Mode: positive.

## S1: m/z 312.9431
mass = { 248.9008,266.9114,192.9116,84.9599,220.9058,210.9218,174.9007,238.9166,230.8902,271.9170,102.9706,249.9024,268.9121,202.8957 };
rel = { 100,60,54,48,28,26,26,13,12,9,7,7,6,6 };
Likely inorganic or metal-containing ion. Confidence 0.80. Elutes at 8 s.

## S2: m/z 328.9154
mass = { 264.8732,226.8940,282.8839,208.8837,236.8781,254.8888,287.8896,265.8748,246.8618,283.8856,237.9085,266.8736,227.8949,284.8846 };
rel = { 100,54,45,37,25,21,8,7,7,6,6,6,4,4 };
Likely inorganic or metal-containing ion. Confidence 0.80. Elutes at 9 s.

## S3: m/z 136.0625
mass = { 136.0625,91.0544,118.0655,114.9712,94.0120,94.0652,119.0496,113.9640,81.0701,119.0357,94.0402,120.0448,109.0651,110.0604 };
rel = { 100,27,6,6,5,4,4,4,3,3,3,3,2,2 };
Tentative composition C5H6N5+. Elutes at 9 s.

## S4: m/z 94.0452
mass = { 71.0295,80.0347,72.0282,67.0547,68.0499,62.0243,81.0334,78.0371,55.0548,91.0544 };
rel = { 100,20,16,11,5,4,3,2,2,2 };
No annotation. Elutes at 9 s.

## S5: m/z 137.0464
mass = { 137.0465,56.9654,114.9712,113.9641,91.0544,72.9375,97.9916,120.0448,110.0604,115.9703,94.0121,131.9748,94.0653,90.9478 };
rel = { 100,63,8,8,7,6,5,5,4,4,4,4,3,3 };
Tentative composition C5H5N4O+. This scan alone may not settle the call. Elutes at 10 s.

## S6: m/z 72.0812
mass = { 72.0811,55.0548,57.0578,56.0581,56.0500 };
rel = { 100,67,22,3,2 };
Tentative composition C4H10N+. Confidence 0.87. Elutes at 11 s.
Assigned peaks: 55.0548 = C4H7+ (loss of NH3) | 72.0811 = C4H10N+ precursor

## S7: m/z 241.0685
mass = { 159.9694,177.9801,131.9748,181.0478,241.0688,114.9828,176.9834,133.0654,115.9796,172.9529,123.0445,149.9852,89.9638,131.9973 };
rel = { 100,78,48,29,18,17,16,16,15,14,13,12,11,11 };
Ion formula C9H14NaO6+; adduct and structure open. Some main peaks are unassigned, so the spectrum may be mixed. Elutes at 12 s.

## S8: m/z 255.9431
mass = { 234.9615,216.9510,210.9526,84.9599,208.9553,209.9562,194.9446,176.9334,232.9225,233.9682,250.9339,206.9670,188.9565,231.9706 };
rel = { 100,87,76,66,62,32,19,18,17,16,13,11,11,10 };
Likely inorganic or metal-containing ion. Confidence 0.80. Elutes at 12 s.

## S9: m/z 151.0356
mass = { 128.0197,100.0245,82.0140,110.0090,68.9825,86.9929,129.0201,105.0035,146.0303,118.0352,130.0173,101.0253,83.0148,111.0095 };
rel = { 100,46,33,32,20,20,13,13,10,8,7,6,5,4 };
Probably not a sample metabolite as such: magnesium adduct ion, MgC5H7N2O2+. Confidence 0.79. Elutes at 13 s.

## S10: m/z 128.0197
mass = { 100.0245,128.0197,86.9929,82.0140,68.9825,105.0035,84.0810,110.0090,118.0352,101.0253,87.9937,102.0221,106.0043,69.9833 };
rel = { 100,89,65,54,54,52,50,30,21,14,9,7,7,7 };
Probably not a sample metabolite as such: magnesium adduct ion, MgC3H6NO3+. Confidence 0.56. Elutes at 14 s.

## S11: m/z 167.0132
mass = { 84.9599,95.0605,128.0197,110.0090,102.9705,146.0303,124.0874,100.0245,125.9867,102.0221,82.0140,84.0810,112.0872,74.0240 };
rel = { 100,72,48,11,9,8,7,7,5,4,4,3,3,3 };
Probably not a sample metabolite as such: calcium adduct ion, CaC5H7N2O2+. This scan alone may not settle the call. Confidence 0.84. Elutes at 15 s.

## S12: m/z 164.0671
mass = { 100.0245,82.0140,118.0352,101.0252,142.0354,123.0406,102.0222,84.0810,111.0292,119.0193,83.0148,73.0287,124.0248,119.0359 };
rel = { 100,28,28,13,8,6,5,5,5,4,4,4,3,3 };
Probably not a sample metabolite as such: magnesium adduct ion, MgC6H10N3O+. Confidence 0.87. Elutes at 15 s.

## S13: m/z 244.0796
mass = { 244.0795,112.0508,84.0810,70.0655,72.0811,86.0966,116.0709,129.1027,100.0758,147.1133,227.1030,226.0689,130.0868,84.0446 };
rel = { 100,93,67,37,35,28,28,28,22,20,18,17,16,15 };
C8H15NNaO6+; most likely C8H15NO6 as [M+Na]+. No structure assigned. Class: Organooxygen compounds. Confidence 0.86. Elutes at 16 s.
Assigned peaks: 70.0655 = C4H8N+ (loss of C4H7NaO6) | 72.0811 = C4H10N+ (loss of C4H5NaO6) | 84.0446 = C4H6NO+ (loss of C4H9NaO5) | 84.0810 = C5H10N+ (loss of C3H5NaO6) | 86.0966 = C5H12N+ (loss of C3H3NaO6) | 100.0758 = C5H10NO+ (loss of C3H5NaO5) | 116.0709 = C5H10NO2+ (loss of C3H5NaO4) | 130.0868 = C6H12NO2+ (loss of C2H3NaO4) | 226.0689 = C8H13NNaO5+ (loss of H2O) | 244.0795 = C8H15NNaO6+ precursor
Ranked candidates for C8H15NO6 [M+Na]+: N-acetylglucosamine, CC(=O)NC1C(O)OC(CO)C(O)C1O (0.25) | CN(C=O)C1C(O)OC(CO)C(O)C1O (0.14) | N-Acetyl-D-Mannosamine, CC(=O)NC(C=O)C(O)C(O)C(O)CO (0.09) | something else (0.52)

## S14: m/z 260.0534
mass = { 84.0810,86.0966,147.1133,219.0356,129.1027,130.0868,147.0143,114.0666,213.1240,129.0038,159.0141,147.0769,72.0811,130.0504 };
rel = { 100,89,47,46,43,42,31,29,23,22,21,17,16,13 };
Tentative composition C6H15NO8P+. This spectrum alone may not be enough to confirm it. Elutes at 16 s.

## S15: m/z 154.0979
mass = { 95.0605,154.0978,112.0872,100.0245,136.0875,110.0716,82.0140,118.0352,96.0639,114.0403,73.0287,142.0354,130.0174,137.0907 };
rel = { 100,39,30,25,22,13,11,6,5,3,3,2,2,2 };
[M+H]+ of C7H11N3O, probably N-Acetylhistamine, CC(=O)NCCc1c[nH]cn1. Confidence 0.72. Elutes at 16 s.
Assigned peaks: 95.0605 = C5H7N2+ (loss of C2H5NO) | 110.0716 = C5H8N3+ (loss of C2H4O) | 112.0872 = C5H10N3+ (loss of C2H2O) | 136.0875 = C7H10N3+ (loss of H2O) | 154.0978 = C7H12N3O+ precursor
Ranked candidates for C7H11N3O [M+H]+: N-Acetylhistamine, CC(=O)NCCc1c[nH]cn1 (0.72) | something else (0.28)

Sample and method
Sample origin: Mus musculus
MS platform: Q-Exactive
Sample: material: feces
Dataset: assorted dataset
Tags: hypoxia atherosclerosis sleep apnea
